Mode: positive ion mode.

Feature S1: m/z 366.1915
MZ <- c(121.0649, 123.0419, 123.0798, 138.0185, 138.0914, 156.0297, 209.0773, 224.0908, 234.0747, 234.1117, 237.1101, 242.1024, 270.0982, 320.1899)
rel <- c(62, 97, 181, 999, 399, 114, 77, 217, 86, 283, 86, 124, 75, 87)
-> Assigned ions: 138.0914 C8H12NO+, 138.0185 C6H4NO3+. Best ion formula, uncertain: C19H28NO6+. Confidence 0.70. Retention time: 4.9 min.
Candidates for C19H27NO6 [M+H]+, with the chance of each: Harzianic acid, CCCC=CC=CC(O)=C1C(=O)C(CC(O)(C(=O)O)C(C)C)N(C)C1=O 0.32; CCCC=CC=CC(O)=C1C(=O)NC(CC(O)(C(=O)O)C(C)CC)C1=O (in silico) 0.06; not listed 0.62

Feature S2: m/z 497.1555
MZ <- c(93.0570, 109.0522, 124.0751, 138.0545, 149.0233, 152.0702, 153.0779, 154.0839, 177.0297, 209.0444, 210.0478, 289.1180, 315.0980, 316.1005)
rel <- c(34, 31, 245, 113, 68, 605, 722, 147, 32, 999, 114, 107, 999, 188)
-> Fragment formulas: 315.0980 C16H15N2O5+, 209.0444 C10H9O5+. C25H25N2O9+; most likely C25H24N2O9 as [M+H]+. No structure assigned. Class: Benzene and substituted derivatives. Confidence 0.73. Retention time: 5.0 min.

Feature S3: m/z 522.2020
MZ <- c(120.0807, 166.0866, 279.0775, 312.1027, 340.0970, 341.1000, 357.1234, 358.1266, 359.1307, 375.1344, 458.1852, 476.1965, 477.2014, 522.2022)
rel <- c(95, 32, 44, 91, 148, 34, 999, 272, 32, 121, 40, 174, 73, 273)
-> Neutral losses: CH2O2 to 476.1965. Fragments with one fitting formula: 120.0807 C8H10N+. Retention time: 5.0 min.

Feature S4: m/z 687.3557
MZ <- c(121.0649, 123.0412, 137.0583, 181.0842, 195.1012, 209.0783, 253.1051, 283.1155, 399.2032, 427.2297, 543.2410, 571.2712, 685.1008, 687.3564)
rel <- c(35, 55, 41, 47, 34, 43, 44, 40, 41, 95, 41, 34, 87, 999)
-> Fragments with one fitting formula: 121.0649 C8H9O+. Retention time: 5.1 min.

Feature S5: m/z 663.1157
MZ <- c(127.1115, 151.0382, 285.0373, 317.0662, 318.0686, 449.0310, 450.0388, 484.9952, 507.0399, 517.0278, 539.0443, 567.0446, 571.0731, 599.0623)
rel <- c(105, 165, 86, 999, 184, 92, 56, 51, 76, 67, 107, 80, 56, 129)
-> Best ion formula, uncertain: C27H28NaO18+. A better scan would help confirm this. Confidence 0.72. Retention time: 5.1 min.

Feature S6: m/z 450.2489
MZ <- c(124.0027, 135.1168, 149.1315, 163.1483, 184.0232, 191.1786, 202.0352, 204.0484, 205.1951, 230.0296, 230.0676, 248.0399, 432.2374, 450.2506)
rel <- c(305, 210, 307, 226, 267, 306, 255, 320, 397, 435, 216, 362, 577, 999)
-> Peaks explained: 432.2374 C24H34NO6+, 230.0296 C8H8NO7+, 205.1951 C15H25+. C24H36NO7+; most likely C24H35NO7 as [M+H]+. No structure assigned. Confidence 0.83. Retention time: 5.2 min.

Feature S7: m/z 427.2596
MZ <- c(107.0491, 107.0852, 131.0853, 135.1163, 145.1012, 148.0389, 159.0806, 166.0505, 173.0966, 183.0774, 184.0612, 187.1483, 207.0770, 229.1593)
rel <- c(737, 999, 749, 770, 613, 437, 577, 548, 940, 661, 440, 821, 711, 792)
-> Fragment formulas: 229.1593 C16H21O+, 187.1483 C14H19+, 173.0966 C12H13O+, 107.0852 C8H11+. C25H35N2O4+; most likely C25H34N2O4 as [M+H]+. No structure assigned. Confidence 0.73. Retention time: 5.3 min.

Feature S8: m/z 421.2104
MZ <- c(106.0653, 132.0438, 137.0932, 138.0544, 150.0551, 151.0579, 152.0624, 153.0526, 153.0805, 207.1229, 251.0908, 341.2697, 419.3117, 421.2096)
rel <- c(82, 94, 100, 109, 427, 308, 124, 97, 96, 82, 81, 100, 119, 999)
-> Peaks explained: 153.0526 C6H10NaO3+, 150.0551 C8H8NO2+, 138.0544 C7H8NO2+, 137.0932 C7H14NaO+, 132.0438 C8H6NO+, 106.0653 C7H8N+. Best ion formula, uncertain: C23H30N2NaO4+. Confidence 0.53. Retention time: 5.4 min.

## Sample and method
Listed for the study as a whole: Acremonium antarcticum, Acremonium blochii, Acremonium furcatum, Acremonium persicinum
Mass spectrometer: impact HD
Preparation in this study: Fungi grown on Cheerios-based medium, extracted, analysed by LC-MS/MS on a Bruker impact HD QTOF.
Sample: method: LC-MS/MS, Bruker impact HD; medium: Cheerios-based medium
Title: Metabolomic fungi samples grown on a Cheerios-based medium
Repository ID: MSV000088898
